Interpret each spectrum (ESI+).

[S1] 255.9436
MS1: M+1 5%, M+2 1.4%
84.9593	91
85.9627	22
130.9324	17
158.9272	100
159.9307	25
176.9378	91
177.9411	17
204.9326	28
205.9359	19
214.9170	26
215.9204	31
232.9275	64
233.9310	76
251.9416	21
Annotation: Likely inorganic or metal-containing ion. Eluted at 13.6 min. Energy setting: 35.

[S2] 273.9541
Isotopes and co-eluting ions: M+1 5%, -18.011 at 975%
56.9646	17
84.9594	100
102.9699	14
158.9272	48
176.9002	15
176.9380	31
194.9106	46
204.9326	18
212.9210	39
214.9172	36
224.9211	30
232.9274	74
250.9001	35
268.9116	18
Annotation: Likely inorganic or metal-containing ion. Eluted at 13.6 min. Energy setting: 35.

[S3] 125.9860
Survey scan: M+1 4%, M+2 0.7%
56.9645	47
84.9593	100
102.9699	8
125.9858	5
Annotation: Likely inorganic or metal-containing ion. Eluted at 13.6 min. Energy setting: 35.

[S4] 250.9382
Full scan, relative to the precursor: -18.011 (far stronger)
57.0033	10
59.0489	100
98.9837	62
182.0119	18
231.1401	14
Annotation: Best ion formula, uncertain: C4H5NaO7PS+. Another ion of the same compound would help confirm this. Some main peaks are unassigned, so the spectrum may be mixed. Eluted at 13.6 min. Energy setting: 35.

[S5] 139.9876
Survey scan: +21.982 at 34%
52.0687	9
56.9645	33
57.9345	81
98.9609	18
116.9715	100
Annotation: Likely inorganic or metal-containing ion. Eluted at 13.6 min. Energy setting: 35.

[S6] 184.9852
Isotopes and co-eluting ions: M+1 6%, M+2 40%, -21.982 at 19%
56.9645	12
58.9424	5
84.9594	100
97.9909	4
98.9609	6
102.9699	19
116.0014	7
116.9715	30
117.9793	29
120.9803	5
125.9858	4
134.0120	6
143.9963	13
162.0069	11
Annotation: Likely inorganic or metal-containing ion. Eluted at 13.6 min. Energy setting: 35.

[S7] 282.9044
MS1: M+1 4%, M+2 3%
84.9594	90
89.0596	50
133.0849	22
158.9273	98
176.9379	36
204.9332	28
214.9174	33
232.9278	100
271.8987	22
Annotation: Likely inorganic or metal-containing ion. Eluted at 13.6 min. Energy setting: 35.

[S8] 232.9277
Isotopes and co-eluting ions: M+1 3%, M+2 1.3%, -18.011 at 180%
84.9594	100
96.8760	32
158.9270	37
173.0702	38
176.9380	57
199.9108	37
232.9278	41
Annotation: Best ion formula, uncertain: C4H3NaO6PS+. Some main peaks are unassigned, so the spectrum may be mixed. Eluted at 13.6 min. Energy setting: 35.

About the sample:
Organism or sample type: Homo sapiens
Mass spectrometer: Obitrap ID-X Tribrid
Method: HILIC, positive ESI, metabolomics
Decomposition stage: Skeletonised
Material: tibial bone
Clinical group: deceased body donor
Time: 219 days post-mortem
Dataset: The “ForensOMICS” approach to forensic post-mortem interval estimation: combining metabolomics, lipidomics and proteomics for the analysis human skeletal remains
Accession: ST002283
